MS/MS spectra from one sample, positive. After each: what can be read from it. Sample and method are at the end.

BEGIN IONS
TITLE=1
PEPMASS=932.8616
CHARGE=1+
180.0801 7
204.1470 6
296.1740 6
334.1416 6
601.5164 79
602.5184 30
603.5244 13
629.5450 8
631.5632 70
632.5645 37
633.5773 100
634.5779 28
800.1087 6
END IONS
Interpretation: Likely formula C59H110O6 ([M+NH4]+, ion C59H114NO6+). Elutes at 1699 s. Energy setting: 25.

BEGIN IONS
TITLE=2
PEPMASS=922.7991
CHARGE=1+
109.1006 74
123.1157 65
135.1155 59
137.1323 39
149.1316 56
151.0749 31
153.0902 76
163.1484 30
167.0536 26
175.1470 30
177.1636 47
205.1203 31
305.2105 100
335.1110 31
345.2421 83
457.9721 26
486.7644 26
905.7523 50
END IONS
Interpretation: Tentative composition C63H104NO3+. Elutes at 1691 s. Energy setting: 25.
Fragment ions: 305.2105 C19H29O3+; 205.1203 C13H17O2+; 177.1636 C13H21+; 175.1470 C13H19+; 153.0902 C9H13O2+; 151.0749 C9H11O2+; 149.1316 C11H17+; 137.1323 C10H17+; 135.1155 C10H15+; 123.1157 C9H15+; 109.1006 C8H13+

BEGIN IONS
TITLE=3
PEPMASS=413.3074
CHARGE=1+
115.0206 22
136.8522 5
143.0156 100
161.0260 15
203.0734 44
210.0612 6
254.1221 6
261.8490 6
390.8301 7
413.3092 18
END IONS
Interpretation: Tentative composition C24H45O3S+. May be an in-source fragment. Elutes at 1702 s. Energy setting: 25.
Fragment ions: 413.3092 precursor; 203.0734 C9H15O3S+; 161.0260 C6H9O3S+; 143.0156 C6H7O2S+; 115.0206 C5H7OS+

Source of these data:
Source: Hevea pauciflora
Mass spectrometer: Thermo LTQ XL
Study design: Latex lipidomes of six Hevea species and varieties were compared to find lipid differences that may underlie latex properties. H. brasiliensis was compared with related Hevea species, using three biological replicates per sample.
Material: latex
Method: positive mode, reversed phase C18
This injection: chromatography: Reversed phase; CERI L-column3 C18 Metal-Free column (100 x 2mm, 2µm); species: H. pauciflora; sample source: Latex
Dataset: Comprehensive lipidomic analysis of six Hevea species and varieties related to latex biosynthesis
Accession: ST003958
